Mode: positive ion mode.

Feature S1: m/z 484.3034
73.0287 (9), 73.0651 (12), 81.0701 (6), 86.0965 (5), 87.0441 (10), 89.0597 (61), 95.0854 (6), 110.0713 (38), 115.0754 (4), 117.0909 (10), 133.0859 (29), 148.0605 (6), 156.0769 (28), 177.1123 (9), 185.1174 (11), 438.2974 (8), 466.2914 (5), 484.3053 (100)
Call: Candidate ion formulas, none certain: C24H42N3O7+ (score 0.18, explains 94%). Precursor loses CH2O2 to 438.2974. Low-mass fragments fit 156.0769 C6H10N3O2+, 148.0605 C5H10NO4+, 117.0909 C6H13O2+, 115.0754 C6H11O2+, 110.0713 C5H8N3+, 95.0854 C7H11+, 89.0597 C4H9O2+, 87.0441 C4H7O2+, 86.0965 C5H12N+, 81.0701 C6H9+, 73.0651 C4H9O+, 73.0287 C3H5O2+. RT 233 s.

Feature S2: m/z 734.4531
55.0546 (2), 67.0545 (2), 79.0543 (3), 81.0336 (4), 87.0441 (5, C4H7O2+), 89.0597 (36, C4H9O2+), 97.1012 (6, C7H13+), 107.0855 (3), 125.0960 (7, C8H13O+), 133.0859 (20), 177.1122 (5, C8H17O4+), 197.1169 (3), 215.1279 (100, C11H19O4+), 216.1313 (6), 241.1430 (2), 259.1536 (17, C13H23O5+), 303.1795 (11, C15H27O6+), 347.2064 (4, C17H31O7+)
Call: C33H68NO16+; most likely C33H64O16 as [M+NH4]+. No structure assigned. Estimated probability 0.85. RT 253 s.

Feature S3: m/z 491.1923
69.0701 (7, C5H9+), 73.0286 (5, C3H5O2+), 84.0808 (7), 86.0965 (6), 87.0441 (6, C4H7O2+), 89.0597 (30, C4H9O2+), 102.0549 (6), 120.0809 (5), 133.0859 (17), 165.0886 (36, C8H14NaO2+), 183.0992 (8, C8H16NaO3+), 202.9620 (7, C4H4NaO6S+), 237.1101 (6, C11H18NaO4+), 265.1043 (100), 345.0614 (29, C12H18NaO8S+ (C8H18O2 lost)), 363.0719 (8, C12H20NaO9S+ (C8H16O lost)), 393.2245 (7, C20H34NaO6+ (H2O4S lost)), 474.9119 (6)
Call: Ion formula probably C20H36NaO10S+. Estimated probability 0.77. RT 233 s.

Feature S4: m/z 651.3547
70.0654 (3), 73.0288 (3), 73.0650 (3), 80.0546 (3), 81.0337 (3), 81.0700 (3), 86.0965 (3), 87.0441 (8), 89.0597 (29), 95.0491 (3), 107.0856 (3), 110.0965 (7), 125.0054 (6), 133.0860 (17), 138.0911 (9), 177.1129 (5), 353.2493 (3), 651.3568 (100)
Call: Low-mass fragments fit 138.0911 C8H12NO+, 110.0965 C7H12N+, 107.0856 C8H11+, 95.0491 C6H7O+, 89.0597 C4H9O2+, 87.0441 C4H7O2+, 86.0965 C5H12N+, 81.0700 C6H9+, 81.0337 C5H5O+, 73.0650 C4H9O+, 73.0288 C3H5O2+, 70.0654 C4H8N+. RT 249 s.

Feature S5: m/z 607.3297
67.0157 (4), 73.0286 (14, C3H5O2+), 73.0650 (6, C4H9O+), 80.0546 (8), 86.0965 (4), 87.0441 (18, C4H7O2+), 89.0597 (94, C4H9O2+), 90.0631 (5), 102.0675 (6), 117.0912 (4), 133.0858 (48), 146.0940 (4), 166.0900 (6), 177.1122 (14, C8H17O4+), 188.1029 (7), 210.1162 (4), 221.1382 (5, C10H21O5+), 607.3300 (100, precursor)
Call: Ion formula probably C29H51O13+. This scan alone may not settle the call. Estimated probability 0.80. RT 246 s.
Structure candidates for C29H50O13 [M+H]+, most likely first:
  O=Cc1ccc(OCCOCCOCCOCCOCCOCCOCCOCCOCCOCCOCCO)cc1: 15%
  not listed: 85%

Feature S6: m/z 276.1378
232.1120 (16, C17H14N+ (C2H4O lost)), 233.1156 (1), 234.9515 (1), 276.1377 (100, precursor)
Call: Ion formula probably C19H18NO+. Estimated probability 0.56. RT 216 s.

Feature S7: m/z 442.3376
57.0339 (6, C3H5O+), 59.0496 (100, C3H7O+), 99.0804 (2), 115.0753 (3), 117.0909 (37, C6H13O2+), 175.1328 (13, C9H19O3+), 233.1747 (4, C12H25O4+), 353.2476 (3), 371.2584 (2), 425.3105 (2)
Call: Likely PPG (7), CC(O)COC(C)COC(C)COC(C)COC(C)COC(C)COC(C)CO (C21H44O8, [M+NH4]+). Estimated probability 0.86. RT 252 s.
Structure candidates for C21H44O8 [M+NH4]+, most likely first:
  PPG (7), CC(O)COC(C)COC(C)COC(C)COC(C)COC(C)COC(C)CO: 86%
  CC(O)COCC(C)OCC(C)OCC(C)OCC(C)OCC(C)OCC(C)O: 3%
  not listed: 11%

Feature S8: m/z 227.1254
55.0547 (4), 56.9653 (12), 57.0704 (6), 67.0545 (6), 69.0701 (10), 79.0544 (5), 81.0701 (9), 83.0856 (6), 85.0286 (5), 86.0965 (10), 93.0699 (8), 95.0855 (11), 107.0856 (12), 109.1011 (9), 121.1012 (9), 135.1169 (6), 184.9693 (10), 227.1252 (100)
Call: Low-mass fragments fit 86.0965 C5H12N+, 83.0856 C6H11+, 69.0701 C5H9+, 57.0704 C4H9+, 55.0547 C4H7+. RT 245 s.

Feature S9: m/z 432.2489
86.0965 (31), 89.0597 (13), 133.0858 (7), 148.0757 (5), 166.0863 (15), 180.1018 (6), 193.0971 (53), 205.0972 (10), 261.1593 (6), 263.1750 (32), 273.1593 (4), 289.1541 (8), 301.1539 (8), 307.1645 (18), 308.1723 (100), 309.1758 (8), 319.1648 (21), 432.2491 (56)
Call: Candidate ion formulas, none certain: C23H34N3O5+ (score 0.81, explains 96%). Top candidate: [M+H]+ of C23H33N3O5. Assuming C23H34N3O5+: assigned ions: 319.1648 C17H23N2O4+, 307.1645 C16H23N2O4+, 301.1539 C17H21N2O3+, 289.1541 C16H21N2O3+, 263.1750 C15H23N2O2+, 261.1593 C15H21N2O2+, 205.0972 C11H13N2O2+, 193.0971 C10H13N2O2+, 180.1018 C10H14NO2+, 166.0863 C9H12NO2+, 148.0757 C9H10NO+, 86.0965 C5H12N+. RT 223 s.

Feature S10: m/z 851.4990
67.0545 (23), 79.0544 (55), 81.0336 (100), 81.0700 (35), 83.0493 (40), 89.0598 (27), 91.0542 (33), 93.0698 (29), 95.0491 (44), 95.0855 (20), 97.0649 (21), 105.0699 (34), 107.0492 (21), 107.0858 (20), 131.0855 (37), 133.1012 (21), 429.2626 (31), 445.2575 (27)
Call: Low-mass fragments fit 131.0855 C10H11+, 107.0858 C8H11+, 107.0492 C7H7O+, 105.0699 C8H9+, 97.0649 C6H9O+, 95.0855 C7H11+, 95.0491 C6H7O+, 93.0698 C7H9+, 91.0542 C7H7+, 89.0598 C4H9O2+, 83.0493 C5H7O+, 81.0700 C6H9+, 81.0336 C5H5O+, 79.0544 C6H7+, 67.0545 C5H7+. RT 249 s.

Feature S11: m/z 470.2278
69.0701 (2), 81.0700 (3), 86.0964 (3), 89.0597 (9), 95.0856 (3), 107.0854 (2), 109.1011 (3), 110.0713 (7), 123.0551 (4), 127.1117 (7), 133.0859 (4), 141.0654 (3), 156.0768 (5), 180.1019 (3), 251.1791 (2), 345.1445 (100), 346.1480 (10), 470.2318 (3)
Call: Candidate ion formulas, none certain: C25H32N3O6+ (score 0.56, explains 93%). Top candidate: [M+H]+ of C25H31N3O6. Assuming C25H32N3O6+: assigned ions: 345.1445 C18H21N2O5+, 156.0768 C6H10N3O2+, 127.1117 C8H15O+, 110.0713 C5H8N3+. RT 244 s.

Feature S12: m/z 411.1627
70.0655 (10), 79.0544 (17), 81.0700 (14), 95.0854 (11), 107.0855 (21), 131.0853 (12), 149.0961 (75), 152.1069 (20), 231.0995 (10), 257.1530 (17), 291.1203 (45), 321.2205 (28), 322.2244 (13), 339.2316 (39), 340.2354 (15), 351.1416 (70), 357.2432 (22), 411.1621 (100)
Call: Precursor loses C2H4O2 to 351.1416, C6H12O6 to 231.0995. Low-mass fragments fit 152.1069 C9H14NO+, 149.0961 C10H13O+, 131.0853 C10H11+, 107.0855 C8H11+, 95.0854 C7H11+, 81.0700 C6H9+, 79.0544 C6H7+, 70.0655 C4H8N+. RT 254 s.

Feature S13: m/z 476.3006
60.0448 (27, C2H6NO+), 70.0654 (9, C4H8N+), 72.0810 (4), 88.0393 (100, C3H6NO2+), 89.0597 (13), 109.1011 (3), 133.0859 (8), 162.1126 (3), 220.9727 (2), 307.2413 (11, C23H31+ (C4H11NO6 lost)), 325.2522 (16, C23H33O+ (C4H9NO5 lost)), 335.2366 (6, C24H31O+ (C3H11NO5 lost)), 353.2474 (16, C24H33O2+ (C3H9NO4 lost)), 371.2581 (19, C24H35O3+ (C3H7NO3 lost)), 372.2612 (2), 389.2686 (4, C24H37O4+ (C3H5NO2 lost)), 447.3457 (3), 476.3036 (5, precursor)
Call: C27H42NO6+; most likely C27H41NO6 as [M+H]+. No structure assigned. Estimated probability 0.82. RT 243 s.

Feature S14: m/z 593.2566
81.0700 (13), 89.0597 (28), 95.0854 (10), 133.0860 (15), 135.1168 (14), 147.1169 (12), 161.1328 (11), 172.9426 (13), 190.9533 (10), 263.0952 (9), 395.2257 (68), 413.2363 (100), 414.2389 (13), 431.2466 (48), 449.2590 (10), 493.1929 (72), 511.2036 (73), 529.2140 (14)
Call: Low-mass fragments fit 161.1328 C12H17+, 147.1169 C11H15+, 135.1168 C10H15+, 95.0854 C7H11+, 89.0597 C4H9O2+, 81.0700 C6H9+. RT 253 s.

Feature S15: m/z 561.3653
70.0654 (10, C4H8N+), 73.0286 (9, C3H5O2+), 73.0651 (5, C4H9O+), 80.0546 (6), 84.0808 (12, C5H10N+), 87.0441 (34, C4H7O2+), 89.0597 (100), 90.0629 (4), 98.0964 (19, C6H12N+), 102.0674 (5), 116.0705 (7, C5H10NO2+), 131.0703 (5, C6H11O3+), 133.0859 (48), 157.1336 (67, C8H17N2O+), 158.0923 (8, C6H12N3O2+), 175.1192 (8, C6H15N4O2+), 177.1122 (13), 207.1133 (6, C11H15N2O2+)
Call: Ion formula probably C30H49N4O6+. This scan alone may not settle the call. Estimated probability 0.64. RT 220 s.
Structure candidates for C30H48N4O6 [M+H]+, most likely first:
  CC(CCC(=O)NC(CCCNC(=N)N)C(=O)O)C1CCC2C3C(=O)CC4CC(=O)CCC4(C)C3CC(O)C12C (in silico): 10%
  not listed: 90%

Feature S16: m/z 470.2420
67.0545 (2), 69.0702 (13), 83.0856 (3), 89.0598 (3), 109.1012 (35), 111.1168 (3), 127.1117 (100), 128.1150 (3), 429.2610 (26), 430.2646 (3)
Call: Low-mass fragments fit 127.1117 C8H15O+, 109.1012 C8H13+, 69.0702 C5H9+. RT 238 s.

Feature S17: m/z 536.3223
73.0287 (6, C3H5O2+), 86.0965 (47, C5H12N+), 87.0441 (8, C4H7O2+), 89.0598 (32), 95.0856 (5, C7H11+), 102.0551 (6, C4H8NO2+), 105.0335 (7, C7H5O+), 130.0500 (6, C5H8NO3+), 130.0862 (6, C6H12NO2+), 132.1019 (58, C6H14NO2+), 133.0859 (19), 148.0604 (17, C5H10NO4+), 149.0598 (100, C9H9O2+), 317.2257 (7), 335.2363 (18), 353.2475 (9, C24H33O2+ (C5H13NO6 lost)), 518.3085 (6), 536.3160 (7, precursor)
Call: C29H46NO8+; most likely C29H45NO8 as [M+H]+. No structure assigned. Estimated probability 0.89. RT 249 s.

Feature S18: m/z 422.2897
145.1011 (9, C11H13+), 147.1166 (5, C11H15+), 159.1169 (8, C12H15+), 161.1324 (8, C12H17+), 175.1117 (8, C12H15O+), 197.1324 (6, C15H17+), 199.1478 (6, C15H19+), 209.1323 (6, C16H17+), 229.1587 (11, C16H21O+ (C8H19NO4 lost)), 305.2256 (11, C23H29+ (CH11NO5 lost)), 323.2365 (30, C23H31O+ (CH9NO4 lost)), 333.2206 (13, C24H29O+ (H11NO4 lost)), 341.2475 (36, C23H33O2+ (CH7NO3 lost)), 351.2319 (35, C24H31O2+ (H9NO3 lost)), 369.2423 (40, C24H33O3+ (2 H2O + NH3 lost)), 387.2529 (100, C24H35O4+ (H2O + NH3 lost)), 388.2566 (11), 405.2632 (18, C24H37O5+ (NH3 lost))
Call: Tentatively 3a-7,12-diketo-cholanic-acid, CC(CCC(=O)O)C1CCC2C3C(=O)CC4CC(O)CCC4(C)C3CC(=O)C12C or a related isomer (C24H36O5, [M+NH4]+). Estimated probability 0.65. RT 251 s.
Structure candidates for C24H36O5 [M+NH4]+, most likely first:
  3a-7,12-diketo-cholanic-acid, CC(CCC(=O)O)C1CCC2C3C(=O)CC4CC(O)CCC4(C)C3CC(=O)C12C: 34%
  3alpha-Hydroxy-1,7-dioxo-5beta-cholan-24-oic Acid, CC(CCC(=O)O)C1CCC2C3C(=O)CC4CC(O)CC(=O)C4(C)C3CCC12C: 5%
  CC(CCC(=O)O)C1CCC2C3CC(=O)C4CC(=O)CCC4(C)C3CC(O)C12C: 3%
  not listed: 58%

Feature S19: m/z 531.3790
84.0808 (28, C5H10N+), 89.0597 (7), 114.0913 (14, C6H12NO+), 133.0858 (4), 143.1178 (100, C7H15N2O+), 144.1214 (3), 531.3790 (5, precursor)
Call: Ion formula probably C31H51N2O5+. Another ion of the same compound would help confirm this. Estimated probability 0.53. RT 253 s.

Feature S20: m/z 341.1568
79.0544 (9, C6H7+), 83.0492 (12, C5H7O+), 93.0699 (20, C7H9+), 95.0855 (59, C7H11+), 121.1011 (17, C9H13+), 137.0597 (63, C8H9O2+), 139.1117 (15, C9H15O+), 175.0753 (14, C11H11O2+ (C4H15NaO5 lost)), 187.0753 (24, C12H11O2+ (C3H15NaO5 lost)), 189.0910 (9, C12H13O2+ (C3H13NaO5 lost)), 239.0700 (14), 263.1062 (13), 270.0883 (27), 271.0958 (27), 281.1356 (40, C13H22NaO5+ (C2H4O2 lost)), 291.1010 (40), 323.1273 (22), 341.1576 (100, precursor)
Call: C15H26NaO7+; most likely C15H26O7 as [M+Na]+. No structure assigned. This scan alone may not settle the call. Estimated probability 0.87. RT 239 s.

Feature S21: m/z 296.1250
55.0547 (21, C4H7+), 67.0546 (36, C5H7+), 69.0702 (26, C5H9+), 71.0859 (22, C5H11+), 79.0544 (20, C6H7+), 81.0700 (42, C6H9+), 84.0809 (25, C5H10N+), 93.0700 (30, C7H9+), 95.0492 (20, C6H7O+), 95.0855 (35, C7H11+), 105.0699 (21, C8H9+ (C8H10NNaO3 lost)), 107.0855 (28, C8H11+ (C8H8NNaO3 lost)), 109.1010 (24, C8H13+ (C8H6NNaO3 lost)), 133.1015 (20), 232.9283 (35), 250.9383 (21), 277.2154 (45), 296.1245 (100, precursor)
Call: C16H19NNaO3+; most likely C16H19NO3 as [M+Na]+. No structure assigned. Another ion of the same compound would help confirm this. Estimated probability 0.78. RT 245 s.

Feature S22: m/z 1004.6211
73.0286 (2), 73.0650 (3), 87.0441 (28, C4H7O2+), 89.0597 (100, C4H9O2+), 107.0703 (2), 113.0595 (2), 117.0909 (3), 131.0703 (6, C6H11O3+), 133.0859 (53), 175.0965 (4), 177.1121 (12, C8H17O4+), 447.3466 (3)
Call: Likely OCCOCCOCCOCCOCCOCCOCCOCCOCCOCCOCCOCCOCCOCCOCCOCCOCCOCCOCCOCCOCCOCCO (C44H90O23, [M+NH4]+). Estimated probability 0.75. RT 216 s.
Structure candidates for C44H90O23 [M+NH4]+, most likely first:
  OCCOCCOCCOCCOCCOCCOCCOCCOCCOCCOCCOCCOCCOCCOCCOCCOCCOCCOCCOCCOCCOCCO: 75%
  not listed: 25%

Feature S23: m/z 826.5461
81.0336 (5, C5H5O+), 145.1011 (5, C11H13+), 159.1168 (4), 161.1325 (5, C12H17+), 175.1115 (5, C12H15O+), 229.1587 (7, C16H21O+), 305.2255 (6, C23H29+), 323.2366 (20, C23H31O+), 333.2212 (7, C24H29O+), 341.2476 (24, C23H33O2+), 351.2320 (25, C24H31O2+), 369.2425 (29, C24H33O3+), 370.2463 (3), 387.2530 (100, C24H35O4+), 388.2567 (10), 405.2635 (77, C24H37O5+), 406.2670 (6), 422.2896 (9, C24H40NO5+)
Call: Tentatively 3a-7,12-diketo-cholanic-acid, CC(CCC(=O)O)C1CCC2C3C(=O)CC4CC(O)CCC4(C)C3CC(=O)C12C or a related isomer (C24H36O5, [2M+NH4]+). Another ion of the same compound would help confirm this. Estimated probability 0.62. RT 251 s.

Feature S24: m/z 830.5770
161.1326 (4), 197.1325 (4), 213.1635 (7, C16H21+), 231.1744 (5, C16H23O+), 243.1379 (10, C16H19O2+), 307.2413 (24, C23H31+), 317.2254 (4), 325.2522 (20, C23H33O+), 335.2366 (15, C24H31O+), 343.2636 (3), 353.2476 (72, C24H33O2+), 354.2510 (8), 371.2580 (34, C24H35O3+), 372.2611 (4), 389.2686 (75, C24H37O4+), 390.2721 (7), 407.2792 (100, C24H39O5+), 408.2826 (11)
Call: Likely 3-alpha-7-beta-12-keto, CC(CCC(=O)O)C1CCC2C3C(O)CC4CC(O)CCC4(C)C3CC(=O)C12C (C24H38O5, [2M+NH4]+). Another ion of the same compound would help confirm this. Estimated probability 0.72. RT 248 s.

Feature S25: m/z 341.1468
69.0702 (4, C5H9+), 70.0654 (3), 72.0810 (2), 80.0496 (21, C5H6N+), 84.0808 (2), 86.0964 (3, C5H12N+), 87.0441 (2), 89.0596 (3), 97.0647 (2), 120.0807 (11, C8H10N+), 123.0440 (7, C7H7O2+), 146.0600 (6, C9H8NO+ (C8H14NNaO3 lost)), 147.0655 (5, C6H11O4+ (C11H11N2Na lost)), 166.0861 (6, C9H12NO2+ (C8H10NNaO2 lost)), 217.0710 (67, C10H12NNaO3+•), 218.0743 (4), 313.1503 (4), 341.1473 (100, precursor)
Call: Ion formula probably C17H22N2NaO4+. This scan alone may not settle the call. Estimated probability 0.81. RT 218 s.

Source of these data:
Source: Homo sapiens
Instrument: Q Exactive
Study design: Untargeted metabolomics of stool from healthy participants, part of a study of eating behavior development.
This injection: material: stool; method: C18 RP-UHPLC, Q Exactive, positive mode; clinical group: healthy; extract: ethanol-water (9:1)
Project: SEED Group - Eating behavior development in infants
